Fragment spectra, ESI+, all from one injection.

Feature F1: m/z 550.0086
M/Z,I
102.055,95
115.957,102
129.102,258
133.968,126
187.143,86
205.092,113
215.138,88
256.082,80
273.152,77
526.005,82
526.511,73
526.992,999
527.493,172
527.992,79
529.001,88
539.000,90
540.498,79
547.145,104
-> Fragments with one fitting formula: 129.102 C6H13N2O+, 102.055 C4H8NO2+. It comes off at 124 s.

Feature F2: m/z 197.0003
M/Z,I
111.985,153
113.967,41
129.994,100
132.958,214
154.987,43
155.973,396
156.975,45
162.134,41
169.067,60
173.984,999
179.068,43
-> Reads as inorganic or metal-containing ion. (p = 0.80). It comes off at 125 s.

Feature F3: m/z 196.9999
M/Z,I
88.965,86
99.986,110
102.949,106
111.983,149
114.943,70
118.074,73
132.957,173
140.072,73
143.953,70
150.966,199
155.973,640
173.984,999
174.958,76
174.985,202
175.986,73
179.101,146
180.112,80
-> Reads as inorganic or metal-containing ion. (p = 0.80). It comes off at 123 s.

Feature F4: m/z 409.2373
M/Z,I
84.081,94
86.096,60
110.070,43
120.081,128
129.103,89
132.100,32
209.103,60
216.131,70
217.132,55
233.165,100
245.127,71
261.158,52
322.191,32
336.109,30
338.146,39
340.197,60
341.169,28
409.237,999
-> Fragments with one fitting formula: 86.096 C5H12N+, 84.081 C5H10N+. It comes off at 123 s.

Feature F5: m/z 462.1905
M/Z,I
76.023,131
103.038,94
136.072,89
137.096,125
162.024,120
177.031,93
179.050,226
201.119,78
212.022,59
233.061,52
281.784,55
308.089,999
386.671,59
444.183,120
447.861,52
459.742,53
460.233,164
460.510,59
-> Tentative composition C19H32N3O8S+. Class: Carboxylic acids and derivatives. (p = 0.58). It comes off at 121 s.
Annotated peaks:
308.089 C10H18N3O6S+
212.022 C5H10NO6S+
179.050 C8H9N3S+•
162.024 C8H6N2S+•
137.096 C9H13O+
103.038 C4H7O3+

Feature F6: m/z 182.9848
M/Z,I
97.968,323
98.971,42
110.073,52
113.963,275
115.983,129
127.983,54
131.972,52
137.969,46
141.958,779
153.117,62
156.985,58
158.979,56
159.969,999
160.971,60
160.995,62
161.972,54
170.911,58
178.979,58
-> Reads as inorganic or metal-containing ion. (p = 0.80). It comes off at 108 s.

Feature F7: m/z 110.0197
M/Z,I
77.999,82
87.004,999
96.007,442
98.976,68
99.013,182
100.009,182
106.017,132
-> Reads as magnesium adduct ion (MgC2H7O2Na+). A better scan would help confirm this. (p = 0.80). It comes off at 108 s.

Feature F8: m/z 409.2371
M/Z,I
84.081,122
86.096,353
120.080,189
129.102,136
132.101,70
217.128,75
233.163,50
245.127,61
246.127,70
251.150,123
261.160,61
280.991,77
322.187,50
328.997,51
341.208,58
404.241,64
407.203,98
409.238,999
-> Fragments with one fitting formula: 132.101 C6H14NO2+, 120.080 C8H10N+, 86.096 C5H12N+, 84.081 C5H10N+. It comes off at 124 s.

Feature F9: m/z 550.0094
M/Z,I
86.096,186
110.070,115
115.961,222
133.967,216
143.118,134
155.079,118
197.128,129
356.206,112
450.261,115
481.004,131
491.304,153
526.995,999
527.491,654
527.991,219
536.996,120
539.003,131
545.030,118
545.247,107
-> Fragments with one fitting formula: 143.118 C7H15N2O+, 110.070 C5H8N3+, 86.096 C5H12N+. It comes off at 123 s.

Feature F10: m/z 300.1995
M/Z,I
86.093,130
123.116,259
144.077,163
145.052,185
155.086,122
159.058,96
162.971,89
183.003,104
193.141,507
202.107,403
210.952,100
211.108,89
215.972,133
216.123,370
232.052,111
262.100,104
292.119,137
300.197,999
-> Fragments with one fitting formula: 123.116 C9H15+. It comes off at 120 s.

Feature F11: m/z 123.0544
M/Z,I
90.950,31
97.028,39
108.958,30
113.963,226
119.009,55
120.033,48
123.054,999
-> Reads as inorganic or metal-containing ion. A better scan would help confirm this. (p = 0.77). It comes off at 119 s.

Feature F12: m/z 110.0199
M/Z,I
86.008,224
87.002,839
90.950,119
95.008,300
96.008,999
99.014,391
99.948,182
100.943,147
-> Reads as magnesium adduct ion (MgC2H4N3O+). A better scan would help confirm this. (p = 0.90). It comes off at 121 s.

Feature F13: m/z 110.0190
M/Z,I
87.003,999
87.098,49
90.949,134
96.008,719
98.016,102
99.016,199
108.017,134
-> Reads as magnesium adduct ion (MgC2H7O2Na+). (p = 0.81). It comes off at 122 s.

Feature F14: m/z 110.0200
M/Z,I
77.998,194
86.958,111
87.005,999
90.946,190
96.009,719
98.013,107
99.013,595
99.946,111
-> Reads as magnesium adduct ion (MgC2H4N3O+). A better scan would help confirm this. (p = 0.90). It comes off at 123 s.

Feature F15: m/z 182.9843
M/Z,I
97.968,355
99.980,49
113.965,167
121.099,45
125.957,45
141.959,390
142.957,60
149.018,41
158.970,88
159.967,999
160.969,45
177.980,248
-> Reads as inorganic or metal-containing ion. (p = 0.80). It comes off at 106 s.

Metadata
Organism: Mus musculus
Acquired on: maXis
Health: autism spectrum disorder model
Project: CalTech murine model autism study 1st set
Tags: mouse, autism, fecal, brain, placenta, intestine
